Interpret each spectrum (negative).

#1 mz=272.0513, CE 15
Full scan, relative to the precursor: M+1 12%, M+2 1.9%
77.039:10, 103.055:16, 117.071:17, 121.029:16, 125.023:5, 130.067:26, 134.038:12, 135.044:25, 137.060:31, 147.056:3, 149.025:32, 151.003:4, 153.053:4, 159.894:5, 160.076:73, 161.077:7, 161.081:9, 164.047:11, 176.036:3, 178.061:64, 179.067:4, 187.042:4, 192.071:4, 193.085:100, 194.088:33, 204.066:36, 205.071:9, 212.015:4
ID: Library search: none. No confident formula. Eluted at 240 s.

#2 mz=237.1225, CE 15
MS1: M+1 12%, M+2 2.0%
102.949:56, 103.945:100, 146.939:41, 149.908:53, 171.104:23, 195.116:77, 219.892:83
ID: Best ion formula, uncertain: C12H17N2O3-. This scan alone may not settle the call. Much of the strong signal is not assigned to this ion. Eluted at 263 s.

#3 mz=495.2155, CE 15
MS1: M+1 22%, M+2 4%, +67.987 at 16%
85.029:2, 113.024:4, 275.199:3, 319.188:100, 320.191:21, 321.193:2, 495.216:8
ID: Best ion formula, uncertain: C25H33O10-. The selected precursor is its M+2 isotope peak. Eluted at 271 s.

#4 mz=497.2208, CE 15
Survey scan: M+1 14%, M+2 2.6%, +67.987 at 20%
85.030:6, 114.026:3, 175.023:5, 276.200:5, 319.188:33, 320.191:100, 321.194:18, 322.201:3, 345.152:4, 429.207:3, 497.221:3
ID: Best ion formula, uncertain: C25H35O10-. The selected precursor is its M+2 isotope peak. Eluted at 273 s.

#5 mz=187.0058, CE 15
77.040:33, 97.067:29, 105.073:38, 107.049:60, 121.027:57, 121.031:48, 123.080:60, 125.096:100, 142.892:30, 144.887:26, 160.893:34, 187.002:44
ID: Ion formula C7H7O4S-; adduct and structure open. This scan alone may not settle the call. Much of the strong signal is not assigned to this ion. The spectrum may be mixed. Eluted at 250 s.

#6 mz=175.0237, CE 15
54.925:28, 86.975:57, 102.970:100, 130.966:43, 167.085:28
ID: Best ion formula, uncertain: C6H7O6-. This scan alone may not settle the call. Much of the strong signal is not assigned to this ion. The spectrum may be mixed. Eluted at 249 s.

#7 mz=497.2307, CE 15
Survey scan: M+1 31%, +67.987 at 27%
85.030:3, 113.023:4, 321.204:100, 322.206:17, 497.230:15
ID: Best ion formula, uncertain: C25H35O10-. The selected precursor is its M+2 isotope peak. Eluted at 265 s.

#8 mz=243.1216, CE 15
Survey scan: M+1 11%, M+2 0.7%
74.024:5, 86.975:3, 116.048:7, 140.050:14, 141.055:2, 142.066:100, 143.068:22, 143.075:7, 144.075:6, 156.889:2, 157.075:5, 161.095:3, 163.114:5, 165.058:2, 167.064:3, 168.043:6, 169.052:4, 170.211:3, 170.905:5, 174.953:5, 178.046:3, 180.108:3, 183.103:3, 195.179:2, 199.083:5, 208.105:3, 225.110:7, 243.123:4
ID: Ion formula C12H19O5-; adduct and structure open. This scan alone may not settle the call. Much of the strong signal is not assigned to this ion. Eluted at 223 s.

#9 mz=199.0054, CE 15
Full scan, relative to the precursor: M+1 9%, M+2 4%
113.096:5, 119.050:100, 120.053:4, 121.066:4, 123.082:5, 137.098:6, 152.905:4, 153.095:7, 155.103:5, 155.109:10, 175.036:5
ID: C8H7O4S-; most likely C8H8O4S as [M-H]-. No structure assigned. This scan alone may not settle the call. Eluted at 235 s.
Possible structures for C8H8O4S [M-H]- (probability): 4-vinylphenol sulfate, C=Cc1ccc(OS(=O)(=O)O)cc1 15% | none of these 85%

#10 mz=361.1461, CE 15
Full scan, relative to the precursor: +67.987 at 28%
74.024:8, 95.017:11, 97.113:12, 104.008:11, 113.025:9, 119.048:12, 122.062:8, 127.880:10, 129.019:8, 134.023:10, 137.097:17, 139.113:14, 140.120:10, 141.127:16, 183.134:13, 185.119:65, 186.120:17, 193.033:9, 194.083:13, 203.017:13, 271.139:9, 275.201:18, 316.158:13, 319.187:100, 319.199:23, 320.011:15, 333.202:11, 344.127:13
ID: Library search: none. No confident formula. Eluted at 264 s.

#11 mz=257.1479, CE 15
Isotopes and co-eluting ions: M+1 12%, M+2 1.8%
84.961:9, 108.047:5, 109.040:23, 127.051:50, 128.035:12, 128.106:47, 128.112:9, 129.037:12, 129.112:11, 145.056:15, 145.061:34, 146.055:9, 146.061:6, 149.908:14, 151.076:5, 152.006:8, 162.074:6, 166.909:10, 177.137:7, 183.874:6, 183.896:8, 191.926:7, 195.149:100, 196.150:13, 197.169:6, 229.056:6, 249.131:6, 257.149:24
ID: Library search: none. No confident formula. Losses from the precursor: C5H7NO3 to 128.106. Eluted at 223 s.

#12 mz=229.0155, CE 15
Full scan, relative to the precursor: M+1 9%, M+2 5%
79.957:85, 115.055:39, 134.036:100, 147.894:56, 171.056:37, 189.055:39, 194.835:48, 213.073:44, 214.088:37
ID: Ion formula C9H9O5S-; adduct and structure open. This scan alone may not settle the call. Much of the strong signal is not assigned to this ion. Eluted at 241 s.

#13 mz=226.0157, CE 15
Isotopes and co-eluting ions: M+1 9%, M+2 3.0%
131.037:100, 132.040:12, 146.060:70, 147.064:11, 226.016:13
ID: C9H8NO4S-; most likely C9H9NO4S as [M-H]-. No structure assigned. Eluted at 217 s.
Possible structures for C9H9NO4S [M-H]- (probability): Cn1ccc2cc(OS(=O)(=O)O)ccc21 (in silico) 8% | Cn1cc(OS(=O)(=O)O)c2ccccc21 (in silico) 4% | none of these 88%

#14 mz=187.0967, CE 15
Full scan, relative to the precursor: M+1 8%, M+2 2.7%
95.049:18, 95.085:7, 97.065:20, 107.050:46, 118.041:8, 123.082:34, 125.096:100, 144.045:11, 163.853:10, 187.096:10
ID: C9H15O4-; most likely C9H16O4 as [M-H]-. No structure assigned. This scan alone may not settle the call. Eluted at 255 s.
Possible structures for C9H16O4 [M-H]- (probability): Azelaic acid, O=C(O)CCCCCCCC(=O)O 31% | none of these 69%

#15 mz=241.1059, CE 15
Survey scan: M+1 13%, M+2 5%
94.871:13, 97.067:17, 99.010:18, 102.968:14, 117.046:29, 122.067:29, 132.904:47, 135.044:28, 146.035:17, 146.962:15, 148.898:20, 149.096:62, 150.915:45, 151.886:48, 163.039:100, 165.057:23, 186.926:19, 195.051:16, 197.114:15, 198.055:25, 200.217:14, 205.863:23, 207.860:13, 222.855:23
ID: Best ion formula, uncertain: C12H17O5-. This scan alone may not settle the call. Much of the strong signal is not assigned to this ion. Eluted at 253 s.

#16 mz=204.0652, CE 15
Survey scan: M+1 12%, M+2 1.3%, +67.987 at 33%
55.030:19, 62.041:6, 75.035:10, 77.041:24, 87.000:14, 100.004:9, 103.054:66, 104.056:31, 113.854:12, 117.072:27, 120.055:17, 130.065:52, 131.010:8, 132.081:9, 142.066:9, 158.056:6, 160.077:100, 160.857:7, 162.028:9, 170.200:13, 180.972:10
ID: Tentatively N-Cinnamoylglycine, O=C(O)CNC(=O)C=Cc1ccccc1 (C11H11NO3, [M-H]-). Eluted at 238 s.
Possible structures for C11H11NO3 [M-H]- (probability): N-Cinnamoylglycine, O=C(O)CNC(=O)C=Cc1ccccc1 52% | none of these 48%

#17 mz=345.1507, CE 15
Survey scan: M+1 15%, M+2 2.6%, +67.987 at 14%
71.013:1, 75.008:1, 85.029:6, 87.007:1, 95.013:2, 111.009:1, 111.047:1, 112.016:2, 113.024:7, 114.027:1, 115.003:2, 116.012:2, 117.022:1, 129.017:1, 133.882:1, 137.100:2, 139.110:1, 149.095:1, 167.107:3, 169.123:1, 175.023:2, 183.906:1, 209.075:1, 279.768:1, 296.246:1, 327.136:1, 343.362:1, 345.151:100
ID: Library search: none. No confident formula. Eluted at 251 s.

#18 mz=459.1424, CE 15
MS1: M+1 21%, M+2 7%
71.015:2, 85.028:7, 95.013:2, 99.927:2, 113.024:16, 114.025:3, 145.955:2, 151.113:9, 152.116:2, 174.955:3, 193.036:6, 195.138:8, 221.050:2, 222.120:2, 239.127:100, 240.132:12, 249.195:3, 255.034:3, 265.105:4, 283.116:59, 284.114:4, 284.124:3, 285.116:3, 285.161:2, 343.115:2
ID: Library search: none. Ranked ion formulas (unconfirmed): C19H27N2O9S- (score 0.16, explains 97%). Eluted at 231 s.

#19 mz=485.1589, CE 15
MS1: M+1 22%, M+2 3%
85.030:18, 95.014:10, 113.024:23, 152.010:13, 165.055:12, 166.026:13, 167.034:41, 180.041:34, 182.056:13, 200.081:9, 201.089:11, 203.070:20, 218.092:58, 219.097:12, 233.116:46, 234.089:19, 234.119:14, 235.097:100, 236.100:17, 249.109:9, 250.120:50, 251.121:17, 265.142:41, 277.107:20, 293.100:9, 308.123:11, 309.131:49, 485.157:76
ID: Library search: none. No confident formula. Eluted at 260 s.

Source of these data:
Instrument: Waters SYNAPT G2-S
